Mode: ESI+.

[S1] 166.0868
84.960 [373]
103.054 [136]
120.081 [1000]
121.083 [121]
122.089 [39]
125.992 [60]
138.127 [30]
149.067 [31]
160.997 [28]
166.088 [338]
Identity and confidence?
Phenylalanine, NC(Cc1ccccc1)C(=O)O; C9H11NO2, [M+H]+. No standard was run. Class: Carboxylic acids and derivatives. This scan alone may not settle the call. Estimated probability 0.92. tR 55 s.
Fragment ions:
  103.054: C8H7+
  120.081: C8H10N+ phenylalanine immonium
  166.088: C9H12NO2+ (precursor)
Chance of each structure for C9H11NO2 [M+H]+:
  Phenylalanine, NC(Cc1ccccc1)C(=O)O (0.92)
  not listed (0.08)

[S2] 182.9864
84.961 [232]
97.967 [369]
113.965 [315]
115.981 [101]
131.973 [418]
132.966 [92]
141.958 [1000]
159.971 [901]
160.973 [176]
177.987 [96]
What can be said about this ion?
Likely inorganic or metal-containing ion. Estimated probability 0.80. tR 56 s.

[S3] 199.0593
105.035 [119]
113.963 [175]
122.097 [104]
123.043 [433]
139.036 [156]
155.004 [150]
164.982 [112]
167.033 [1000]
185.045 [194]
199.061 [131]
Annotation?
Mass differences fit CH4O to 167.033. tR 58 s.

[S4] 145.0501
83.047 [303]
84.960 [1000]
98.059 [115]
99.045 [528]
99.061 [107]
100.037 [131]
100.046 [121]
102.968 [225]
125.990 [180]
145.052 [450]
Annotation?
Composition C6H9O4+; not identified further. Some main peaks are unassigned, so the spectrum may be mixed. tR 60 s.

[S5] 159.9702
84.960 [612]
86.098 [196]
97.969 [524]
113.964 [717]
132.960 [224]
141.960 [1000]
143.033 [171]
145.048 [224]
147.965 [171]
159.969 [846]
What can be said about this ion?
Mass differences fit H2O to 141.960, HCN to 132.960, CH2O2 to 113.964. tR 61 s.

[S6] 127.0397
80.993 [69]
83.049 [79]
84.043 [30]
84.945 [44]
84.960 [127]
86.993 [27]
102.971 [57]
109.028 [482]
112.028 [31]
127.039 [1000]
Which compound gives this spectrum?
Composition C6H7O3+; not identified further. This scan alone may not settle the call. Estimated probability 0.91. tR 61 s.
Fragment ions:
  83.049: C5H7O+
  109.028: C6H5O2+
  127.039: C6H7O3+ (precursor)

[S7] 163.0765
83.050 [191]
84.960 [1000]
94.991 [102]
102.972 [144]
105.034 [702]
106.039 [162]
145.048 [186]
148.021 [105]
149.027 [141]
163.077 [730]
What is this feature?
Ion formula probably C10H11O2+. Some main peaks are unassigned, so the spectrum may be mixed. tR 61 s.

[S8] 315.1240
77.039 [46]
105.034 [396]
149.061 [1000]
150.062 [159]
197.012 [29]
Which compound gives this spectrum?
Likely formula C18H18O5 ([M+H]+, ion C18H19O5+). This scan alone may not settle the call. Estimated probability 0.78. tR 63 s.
Fragment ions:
  77.039: C6H5+
  105.034: C7H5O+
  149.061: C9H9O2+
Chance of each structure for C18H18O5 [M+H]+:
  Diethylene glycol dibenzoate, O=C(OCCOCCOC(=O)c1ccccc1)c1ccccc1 (0.33)
  not listed (0.67)

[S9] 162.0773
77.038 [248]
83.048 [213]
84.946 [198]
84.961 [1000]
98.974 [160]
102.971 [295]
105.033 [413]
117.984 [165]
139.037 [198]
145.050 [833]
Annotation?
Ion formula probably C6H12NO4+. Some main peaks are unassigned, so the spectrum may be mixed. tR 69 s.

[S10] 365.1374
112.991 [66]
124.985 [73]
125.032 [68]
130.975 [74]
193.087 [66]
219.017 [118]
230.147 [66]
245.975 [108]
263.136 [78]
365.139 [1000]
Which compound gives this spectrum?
Composition C20H22NaO5+; not identified further. Another ion of the same compound would help confirm this. tR 70 s.

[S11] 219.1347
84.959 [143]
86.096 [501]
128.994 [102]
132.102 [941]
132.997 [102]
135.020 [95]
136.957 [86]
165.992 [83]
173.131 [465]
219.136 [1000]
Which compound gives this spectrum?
Tentatively Serylleucine, CC(C)CC(NC(=O)C(N)CO)C(=O)O or a related isomer (C9H18N2O4, [M+H]+). Class: Carboxylic acids and derivatives. Estimated probability 0.58. tR 71 s.
Fragment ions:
  86.096: C5H12N+
  132.102: C6H14NO2+
  219.136: C9H19N2O4+ (precursor)
Chance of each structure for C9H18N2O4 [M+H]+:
  Serylleucine, CC(C)CC(NC(=O)C(N)CO)C(=O)O (0.43)
  Ser-Ile, CCC(C)C(NC(=O)C(N)CO)C(=O)O (0.10)
  CC(C)CC(NC(=O)C(O)CN)C(=O)O (0.07)
  not listed (0.40)

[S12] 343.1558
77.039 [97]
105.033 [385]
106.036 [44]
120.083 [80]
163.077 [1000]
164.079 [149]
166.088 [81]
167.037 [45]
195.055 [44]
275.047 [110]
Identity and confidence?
[M+H]+ of C20H22O5; probably Di(propylene glycol) dibenzoate, CC(COCC(C)OC(=O)c1ccccc1)OC(=O)c1ccccc1 or a near isomer. Class: Benzene and substituted derivatives. Estimated probability 0.75. tR 73 s.
Fragment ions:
  77.039: C6H5+
  105.033: C7H5O+
  163.077: C10H11O2+
Chance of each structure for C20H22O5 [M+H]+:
  Di(propylene glycol) dibenzoate, CC(COCC(C)OC(=O)c1ccccc1)OC(=O)c1ccccc1 (0.43)
  2-(2-benzoyloxypropoxy)propyl benzoate, CC(COC(=O)c1ccccc1)OCC(C)OC(=O)c1ccccc1 (0.08)
  3-(3-benzoyloxypropoxy)propyl benzoate, O=C(OCCCOCCCOC(=O)c1ccccc1)c1ccccc1 (0.07)
  not listed (0.42)

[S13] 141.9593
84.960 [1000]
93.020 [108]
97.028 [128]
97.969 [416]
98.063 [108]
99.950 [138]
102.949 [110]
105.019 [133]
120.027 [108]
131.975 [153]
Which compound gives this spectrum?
Ion formula probably C4NO3S+. Another ion of the same compound would help confirm this. Some main peaks are unassigned, so the spectrum may be mixed. tR 76 s.

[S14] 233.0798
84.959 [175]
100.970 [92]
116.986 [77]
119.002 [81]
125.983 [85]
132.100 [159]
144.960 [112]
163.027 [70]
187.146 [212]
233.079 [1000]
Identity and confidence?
Composition C11H14NaO4+; not identified further. Another ion of the same compound would help confirm this. tR 77 s.

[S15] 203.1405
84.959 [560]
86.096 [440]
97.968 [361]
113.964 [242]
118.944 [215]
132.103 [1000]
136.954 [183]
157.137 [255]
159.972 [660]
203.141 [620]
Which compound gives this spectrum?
Likely formula C9H18N2O3 ([M+H]+, ion C9H19N2O3+). Some main peaks are unassigned, so the spectrum may be mixed. tR 78 s.

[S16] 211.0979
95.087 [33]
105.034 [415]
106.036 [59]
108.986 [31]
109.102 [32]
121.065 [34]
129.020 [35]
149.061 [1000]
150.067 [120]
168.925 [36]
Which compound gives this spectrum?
[M+H]+ of C11H14O4, probably 2-(2-Hydroxyethoxy)ethyl benzoate, O=C(OCCOCCO)c1ccccc1. Class: Benzene and substituted derivatives. This scan alone may not settle the call. Estimated probability 0.77. tR 80 s.
Fragment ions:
  105.034: C7H5O+ benzoyl
  149.061: C9H9O2+ (piece *CCOC(=O)c1ccccc1)
Chance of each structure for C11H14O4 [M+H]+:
  2-(2-Hydroxyethoxy)ethyl benzoate, O=C(OCCOCCO)c1ccccc1 (0.77)
  not listed (0.23)

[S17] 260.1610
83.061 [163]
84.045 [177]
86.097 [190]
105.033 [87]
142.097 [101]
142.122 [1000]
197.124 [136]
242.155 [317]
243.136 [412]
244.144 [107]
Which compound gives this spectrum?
Likely formula C11H21N3O4 ([M+H]+, ion C11H22N3O4+). Estimated probability 0.72. tR 84 s.
Fragment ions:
  83.061: C4H7N2+
  84.045: C4H6NO+
  86.097: C5H12N+
  142.122: C8H16NO+
  243.136: C11H19N2O4+

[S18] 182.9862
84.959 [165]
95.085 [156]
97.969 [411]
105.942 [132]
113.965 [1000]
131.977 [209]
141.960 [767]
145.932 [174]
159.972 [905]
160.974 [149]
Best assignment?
Likely inorganic or metal-containing ion. This scan alone may not settle the call. Estimated probability 0.78. tR 86 s.

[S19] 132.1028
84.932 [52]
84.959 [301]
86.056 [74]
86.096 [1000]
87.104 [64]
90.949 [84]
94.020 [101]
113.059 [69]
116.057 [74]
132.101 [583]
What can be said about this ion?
Likely formula C6H13NO2 ([M+H]+, ion C6H14NO2+). Class: Carboxylic acids and derivatives. This scan alone may not settle the call. Estimated probability 0.88. tR 87 s.
Fragment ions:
  86.096: C5H12N+
  132.101: C6H14NO2+ (precursor)
Chance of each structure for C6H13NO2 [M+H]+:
  Isoleucine, CCC(C)C(N)C(=O)O (0.27)
  Leucine, CC(C)CC(N)C(=O)O (0.04)
  not listed (0.69)

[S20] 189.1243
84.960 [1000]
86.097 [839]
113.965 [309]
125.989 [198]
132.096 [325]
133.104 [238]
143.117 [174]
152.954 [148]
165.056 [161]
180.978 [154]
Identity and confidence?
Likely formula C8H16N2O3 ([M+H]+, ion C8H17N2O3+). Some main peaks are unassigned, so the spectrum may be mixed. tR 90 s.

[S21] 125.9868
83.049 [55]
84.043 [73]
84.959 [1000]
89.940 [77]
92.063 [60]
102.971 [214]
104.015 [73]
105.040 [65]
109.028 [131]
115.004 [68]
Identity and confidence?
Likely inorganic or metal-containing ion. Estimated probability 0.80. tR 92 s.

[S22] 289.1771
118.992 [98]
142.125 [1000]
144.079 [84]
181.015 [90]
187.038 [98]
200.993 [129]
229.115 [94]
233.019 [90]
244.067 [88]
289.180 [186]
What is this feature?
Ion formula probably C13H25N2O5+. Some main peaks are unassigned, so the spectrum may be mixed. tR 95 s.

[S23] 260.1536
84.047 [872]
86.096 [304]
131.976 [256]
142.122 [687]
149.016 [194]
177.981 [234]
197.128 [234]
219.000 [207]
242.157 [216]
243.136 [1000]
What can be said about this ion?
Fragments with one fitting formula: 86.096 C5H12N+. tR 95 s.

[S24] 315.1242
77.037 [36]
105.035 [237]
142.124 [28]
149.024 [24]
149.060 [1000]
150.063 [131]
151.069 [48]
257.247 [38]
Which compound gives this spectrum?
[M+H]+ of C18H18O5, probably Diethylene glycol dibenzoate, O=C(OCCOCCOC(=O)c1ccccc1)c1ccccc1. This scan alone may not settle the call. Estimated probability 0.75. tR 97 s.
Fragment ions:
  105.035: C7H5O+ benzoyl
  149.060: C9H9O2+ (piece *CCOC(=O)c1ccccc1)
Chance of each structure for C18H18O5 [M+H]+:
  Diethylene glycol dibenzoate, O=C(OCCOCCOC(=O)c1ccccc1)c1ccccc1 (0.75)
  not listed (0.25)

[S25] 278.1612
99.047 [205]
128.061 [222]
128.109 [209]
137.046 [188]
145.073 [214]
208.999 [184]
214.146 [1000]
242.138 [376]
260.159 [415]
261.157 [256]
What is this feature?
Ion formula probably C12H24NO6+. This scan alone may not settle the call. Some main peaks are unassigned, so the spectrum may be mixed. tR 99 s.

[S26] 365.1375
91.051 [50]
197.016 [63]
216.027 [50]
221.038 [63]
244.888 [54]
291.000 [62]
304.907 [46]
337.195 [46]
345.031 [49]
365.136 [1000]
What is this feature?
Composition C20H22NaO5+; not identified further. Another ion of the same compound would help confirm this. tR 101 s.

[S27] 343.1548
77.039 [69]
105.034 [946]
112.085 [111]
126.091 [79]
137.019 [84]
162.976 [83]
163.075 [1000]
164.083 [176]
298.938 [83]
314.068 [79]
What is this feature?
Composition C20H23O5+; not identified further. tR 103 s.

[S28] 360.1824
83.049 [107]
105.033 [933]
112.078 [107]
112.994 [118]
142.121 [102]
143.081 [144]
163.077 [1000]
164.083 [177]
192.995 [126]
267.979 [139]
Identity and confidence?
Composition C20H26NO5+; not identified further. Some main peaks are unassigned, so the spectrum may be mixed. tR 105 s.

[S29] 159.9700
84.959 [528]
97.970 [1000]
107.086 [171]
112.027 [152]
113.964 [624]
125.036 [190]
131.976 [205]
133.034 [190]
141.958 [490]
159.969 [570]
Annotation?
Mass differences fit CO to 131.976, CH2O2 to 113.964. tR 109 s.

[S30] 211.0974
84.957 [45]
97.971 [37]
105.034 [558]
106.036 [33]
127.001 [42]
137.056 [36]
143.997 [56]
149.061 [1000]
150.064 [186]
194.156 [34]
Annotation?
Likely formula C11H14O4 ([M+H]+, ion C11H15O4+). This scan alone may not settle the call. Estimated probability 0.83. tR 110 s.
Fragment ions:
  105.034: C7H5O+
  149.061: C9H9O2+
Chance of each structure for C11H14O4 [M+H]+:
  2-(2-Hydroxyethoxy)ethyl benzoate, O=C(OCCOCCO)c1ccccc1 (0.18)
  not listed (0.82)

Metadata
Source: Homo sapiens
MS platform: maXis
Preparation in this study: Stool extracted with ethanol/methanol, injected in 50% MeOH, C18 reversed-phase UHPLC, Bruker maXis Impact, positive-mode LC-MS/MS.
Sample metadata: material: stool; extract: ethanol extraction; clinical group: rotavirus vaccine non-responder; recent antibiotic use: <1 month
Data set: CMI - UVA Fecal Metabolomics 10.11.2018
Tags: CMI, GNPS, Fecal, Metabolomics
Repository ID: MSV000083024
